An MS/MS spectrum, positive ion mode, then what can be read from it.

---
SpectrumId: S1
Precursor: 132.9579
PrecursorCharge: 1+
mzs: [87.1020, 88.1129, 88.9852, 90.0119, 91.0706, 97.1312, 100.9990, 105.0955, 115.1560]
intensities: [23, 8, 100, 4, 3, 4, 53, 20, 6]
Likely inorganic or metal-containing ion. A better scan would help confirm this. Confidence 0.63. It comes off at 507 s.

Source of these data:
Organism: Homo sapiens
MS platform: LTQ Orbitrap Velos (Thermo Scientific)
Material: maternal plasma
Data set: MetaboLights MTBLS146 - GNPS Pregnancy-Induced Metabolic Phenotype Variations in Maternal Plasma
Keywords: Homo sapiens
Accession: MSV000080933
